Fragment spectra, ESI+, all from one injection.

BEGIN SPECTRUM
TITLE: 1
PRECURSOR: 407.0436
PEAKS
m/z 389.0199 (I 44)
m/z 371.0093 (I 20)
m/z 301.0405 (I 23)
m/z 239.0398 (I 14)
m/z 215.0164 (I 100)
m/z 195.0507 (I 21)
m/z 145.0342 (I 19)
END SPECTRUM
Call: Tentatively Citric acid, O=C(O)CC(O)(CC(=O)O)C(=O)O (C6H8O7, [2M+Na]+). Another ion of the same compound would help confirm this. Estimated probability 0.53.

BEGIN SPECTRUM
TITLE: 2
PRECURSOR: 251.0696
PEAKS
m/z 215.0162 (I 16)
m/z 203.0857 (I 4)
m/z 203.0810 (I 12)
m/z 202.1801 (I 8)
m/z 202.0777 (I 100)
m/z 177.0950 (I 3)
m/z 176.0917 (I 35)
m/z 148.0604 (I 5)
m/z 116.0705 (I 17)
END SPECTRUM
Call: The ion is C8H15N2O5S+. This scan alone may not settle the call.

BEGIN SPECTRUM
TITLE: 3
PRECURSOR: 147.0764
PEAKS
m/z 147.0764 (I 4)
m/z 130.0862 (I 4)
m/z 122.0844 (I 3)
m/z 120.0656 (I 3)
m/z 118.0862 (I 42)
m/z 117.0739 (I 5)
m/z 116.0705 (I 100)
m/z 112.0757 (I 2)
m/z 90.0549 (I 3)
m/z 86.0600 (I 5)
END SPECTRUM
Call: C5H11N2O3+; most likely C5H10N2O3 as [M+H]+. No structure assigned.

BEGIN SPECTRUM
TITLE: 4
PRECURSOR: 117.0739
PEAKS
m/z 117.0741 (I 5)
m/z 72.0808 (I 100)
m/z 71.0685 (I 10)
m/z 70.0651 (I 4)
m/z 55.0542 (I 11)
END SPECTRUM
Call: Tentatively Proline, O=C(O)C1CCCN1 (C5H9NO2, [M+H]+). Class: Carboxylic acids and derivatives. The selected precursor is its M+1 isotope peak. Estimated probability 0.64.

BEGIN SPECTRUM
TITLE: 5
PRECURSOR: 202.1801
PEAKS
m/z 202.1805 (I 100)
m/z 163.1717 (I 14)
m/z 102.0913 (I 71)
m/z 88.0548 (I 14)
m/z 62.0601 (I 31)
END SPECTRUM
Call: Assigned ions: 102.0913 C5H12NO+, 62.0601 C2H8NO+. Tentatively 4-Hydroxy-1-(2-hydroxyethyl)-2,2,6,6-tetramethylpiperidine, CC1(C)CC(O)CC(C)(C)N1CCO (C11H23NO2, [M+H]+). Estimated probability 0.65.
Chance of each structure for C11H23NO2 [M+H]+: 4-Hydroxy-1-(2-hydroxyethyl)-2,2,6,6-tetramethylpiperidine, CC1(C)CC(O)CC(C)(C)N1CCO: 65%; other: 35%

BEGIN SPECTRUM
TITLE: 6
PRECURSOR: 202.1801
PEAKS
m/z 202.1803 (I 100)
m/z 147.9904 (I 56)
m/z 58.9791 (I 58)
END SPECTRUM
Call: The ion is C11H24NO2+. This scan alone may not settle the call.

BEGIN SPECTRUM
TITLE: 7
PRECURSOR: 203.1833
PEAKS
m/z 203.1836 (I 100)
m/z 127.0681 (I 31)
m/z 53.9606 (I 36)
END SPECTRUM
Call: Tentative composition C11H24NO2+. The selected precursor is its M+1 isotope peak.

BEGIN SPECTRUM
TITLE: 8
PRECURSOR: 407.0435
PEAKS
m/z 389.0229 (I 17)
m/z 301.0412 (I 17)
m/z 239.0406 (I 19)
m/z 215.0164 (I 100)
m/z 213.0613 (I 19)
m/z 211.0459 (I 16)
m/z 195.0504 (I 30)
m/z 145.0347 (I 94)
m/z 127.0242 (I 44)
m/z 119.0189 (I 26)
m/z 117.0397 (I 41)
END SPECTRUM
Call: Tentatively Citric acid, O=C(O)CC(O)(CC(=O)O)C(=O)O (C6H8O7, [2M+Na]+). Another ion of the same compound would help confirm this. Estimated probability 0.53.
